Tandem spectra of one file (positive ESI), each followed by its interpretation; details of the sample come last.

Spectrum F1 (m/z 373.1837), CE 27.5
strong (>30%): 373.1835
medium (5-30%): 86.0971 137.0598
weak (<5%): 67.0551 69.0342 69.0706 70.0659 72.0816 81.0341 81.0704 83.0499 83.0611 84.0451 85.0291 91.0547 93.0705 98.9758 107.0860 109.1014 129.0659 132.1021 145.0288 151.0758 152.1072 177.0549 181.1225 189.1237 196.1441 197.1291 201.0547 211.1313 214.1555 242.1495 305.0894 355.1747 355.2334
Candidate ion formulas, none certain: C14H25N6O6+ (score 0.43, explains 80%). Low-mass fragments fit 132.1021 C6H14NO2+, 86.0971 C5H12N+, 84.0451 C4H6NO+.

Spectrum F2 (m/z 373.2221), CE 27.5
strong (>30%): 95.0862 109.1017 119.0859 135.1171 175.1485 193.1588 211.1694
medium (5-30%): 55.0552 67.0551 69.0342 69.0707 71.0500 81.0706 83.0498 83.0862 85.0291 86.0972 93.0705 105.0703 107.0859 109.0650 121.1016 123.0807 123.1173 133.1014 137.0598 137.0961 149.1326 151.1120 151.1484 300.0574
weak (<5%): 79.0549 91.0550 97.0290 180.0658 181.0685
Likely formula C19H32O7 ([M+H]+, ion C19H33O7+). Class: Fatty Acyls. Confidence 0.96.
Candidates for C19H32O7 [M+H]+, with the chance of each: 12% CC1=CC(=O)CC(C)(C)C1CCC(C)OC1OC(CO)C(O)C(O)C1O; 88% none of these

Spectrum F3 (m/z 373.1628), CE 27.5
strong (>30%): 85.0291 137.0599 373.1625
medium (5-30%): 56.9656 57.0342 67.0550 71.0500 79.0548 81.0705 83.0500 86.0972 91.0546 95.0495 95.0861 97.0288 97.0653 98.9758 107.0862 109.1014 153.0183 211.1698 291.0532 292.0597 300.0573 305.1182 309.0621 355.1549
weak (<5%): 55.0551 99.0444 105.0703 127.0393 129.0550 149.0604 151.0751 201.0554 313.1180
Low-mass fragments fit 97.0288 C5H5O2+, 95.0861 C7H11+, 85.0291 C4H5O2+.

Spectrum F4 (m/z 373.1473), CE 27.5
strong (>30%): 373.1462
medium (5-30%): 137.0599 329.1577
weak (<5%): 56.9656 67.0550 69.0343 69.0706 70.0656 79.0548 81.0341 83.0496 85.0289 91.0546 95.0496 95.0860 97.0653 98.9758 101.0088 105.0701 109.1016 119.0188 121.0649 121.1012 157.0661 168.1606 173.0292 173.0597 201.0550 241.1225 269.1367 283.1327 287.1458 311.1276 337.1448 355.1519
Candidate ion formulas, none certain: C21H25O4S+ (score 0.51, explains 74%); C15H26NaO9+ (score 0.21, explains 63%). Precursor loses CO2 to 329.1577. Low-mass fragments fit 97.0653 C6H9O+, 95.0496 C6H7O+, 67.0550 C5H7+.

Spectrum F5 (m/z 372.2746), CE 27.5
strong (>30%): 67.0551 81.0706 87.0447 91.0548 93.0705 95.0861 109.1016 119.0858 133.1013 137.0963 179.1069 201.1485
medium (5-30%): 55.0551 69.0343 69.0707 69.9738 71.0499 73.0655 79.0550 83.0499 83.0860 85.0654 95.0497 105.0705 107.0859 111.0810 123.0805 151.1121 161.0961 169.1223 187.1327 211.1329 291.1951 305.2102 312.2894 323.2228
Likely formula C20H34O5 ([M+NH4]+, ion C20H38NO5+). Confidence 0.85.

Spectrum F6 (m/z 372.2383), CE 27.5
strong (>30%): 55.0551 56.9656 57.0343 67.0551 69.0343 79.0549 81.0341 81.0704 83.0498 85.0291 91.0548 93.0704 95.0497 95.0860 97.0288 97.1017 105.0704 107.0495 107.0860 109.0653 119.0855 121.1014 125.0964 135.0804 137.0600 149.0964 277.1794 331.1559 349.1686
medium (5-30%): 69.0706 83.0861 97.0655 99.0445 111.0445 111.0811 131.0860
Best ion formula, uncertain: C19H34NO6+. Confidence 0.83.

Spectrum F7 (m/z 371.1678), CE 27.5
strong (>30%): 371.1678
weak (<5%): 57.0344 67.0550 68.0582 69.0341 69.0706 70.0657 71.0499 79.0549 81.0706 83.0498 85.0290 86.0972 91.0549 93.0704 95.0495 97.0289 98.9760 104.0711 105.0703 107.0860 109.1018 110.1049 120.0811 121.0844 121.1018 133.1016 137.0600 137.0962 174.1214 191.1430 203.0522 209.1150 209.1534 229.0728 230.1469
Precursor loses C6H10O5 to 209.1150. Low-mass fragments fit 120.0811 C8H10N+, 104.0711 C4H10NO2+, 81.0706 C6H9+.

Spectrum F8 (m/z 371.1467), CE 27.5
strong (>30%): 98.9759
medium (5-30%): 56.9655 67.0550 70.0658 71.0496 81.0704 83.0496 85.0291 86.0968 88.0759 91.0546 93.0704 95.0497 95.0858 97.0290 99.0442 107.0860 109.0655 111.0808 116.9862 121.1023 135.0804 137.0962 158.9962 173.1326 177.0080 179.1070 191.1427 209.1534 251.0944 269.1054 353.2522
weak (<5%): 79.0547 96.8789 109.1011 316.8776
Low-mass fragments fit 95.0497 C6H7O+, 88.0759 C4H10NO+, 70.0658 C4H8N+.

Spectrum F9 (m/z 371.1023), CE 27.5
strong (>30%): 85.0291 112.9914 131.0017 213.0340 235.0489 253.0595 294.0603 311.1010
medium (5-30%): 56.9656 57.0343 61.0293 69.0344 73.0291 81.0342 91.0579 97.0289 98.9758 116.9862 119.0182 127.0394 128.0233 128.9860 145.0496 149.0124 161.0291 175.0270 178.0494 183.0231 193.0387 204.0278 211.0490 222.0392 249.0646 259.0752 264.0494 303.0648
Low-mass fragments fit 127.0394 C6H7O3+, 97.0289 C5H5O2+, 85.0291 C4H5O2+.

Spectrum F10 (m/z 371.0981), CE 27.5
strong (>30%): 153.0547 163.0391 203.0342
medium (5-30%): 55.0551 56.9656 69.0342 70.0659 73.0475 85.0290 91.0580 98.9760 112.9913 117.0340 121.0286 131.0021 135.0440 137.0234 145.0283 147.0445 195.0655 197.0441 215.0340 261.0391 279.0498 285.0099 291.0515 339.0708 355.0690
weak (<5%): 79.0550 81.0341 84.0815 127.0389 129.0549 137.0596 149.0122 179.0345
Precursor loses C6H8O6 to 195.0655. Low-mass fragments fit 153.0547 C8H9O3+, 85.0290 C4H5O2+, 70.0659 C4H8N+.

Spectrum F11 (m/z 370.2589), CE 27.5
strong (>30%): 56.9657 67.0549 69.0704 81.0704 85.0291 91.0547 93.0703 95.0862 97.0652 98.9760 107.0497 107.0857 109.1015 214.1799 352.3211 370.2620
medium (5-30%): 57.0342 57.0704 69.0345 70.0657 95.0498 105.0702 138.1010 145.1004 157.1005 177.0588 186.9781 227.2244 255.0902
Best ion formula, uncertain: C20H36NO5+. Confidence 0.88.

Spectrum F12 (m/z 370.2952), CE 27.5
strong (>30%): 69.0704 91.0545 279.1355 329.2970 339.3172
Best ion formula, uncertain: C21H40NO4+.

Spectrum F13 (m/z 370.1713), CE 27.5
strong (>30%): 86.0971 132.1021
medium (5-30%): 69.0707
Best ion formula, uncertain: C14H28NO10+. The call may need more than this one scan. Confidence 0.69.

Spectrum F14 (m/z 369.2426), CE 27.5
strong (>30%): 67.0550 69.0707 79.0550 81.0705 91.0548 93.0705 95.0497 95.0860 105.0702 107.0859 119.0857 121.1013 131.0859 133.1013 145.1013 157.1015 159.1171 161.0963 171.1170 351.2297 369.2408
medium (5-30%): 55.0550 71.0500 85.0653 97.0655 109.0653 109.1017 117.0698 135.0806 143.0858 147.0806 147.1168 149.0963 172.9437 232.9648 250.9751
Low-mass fragments fit 107.0859 C8H11+, 95.0497 C6H7O+, 81.0705 C6H9+.

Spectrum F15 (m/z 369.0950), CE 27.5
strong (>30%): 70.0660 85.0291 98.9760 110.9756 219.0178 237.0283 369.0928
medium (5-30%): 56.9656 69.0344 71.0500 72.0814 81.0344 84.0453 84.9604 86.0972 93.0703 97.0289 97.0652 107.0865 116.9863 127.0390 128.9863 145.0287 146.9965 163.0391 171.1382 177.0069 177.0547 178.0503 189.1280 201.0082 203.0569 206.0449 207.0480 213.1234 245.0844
Low-mass fragments fit 127.0390 C6H7O3+, 97.0289 C5H5O2+, 85.0291 C4H5O2+.

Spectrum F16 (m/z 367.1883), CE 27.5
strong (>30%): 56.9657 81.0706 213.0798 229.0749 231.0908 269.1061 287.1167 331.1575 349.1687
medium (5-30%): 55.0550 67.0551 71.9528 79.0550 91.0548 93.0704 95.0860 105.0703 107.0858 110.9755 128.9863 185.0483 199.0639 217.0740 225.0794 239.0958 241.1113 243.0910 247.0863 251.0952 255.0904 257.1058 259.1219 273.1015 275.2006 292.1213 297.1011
Reads as metal adduct ion. Confidence 0.54.

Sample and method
Source given for the study: Calystegia hederacea
MS platform: Q Exactive
Data set: Reference metabolome of Calystegia hederacea, several tissues, redundant spectra removed
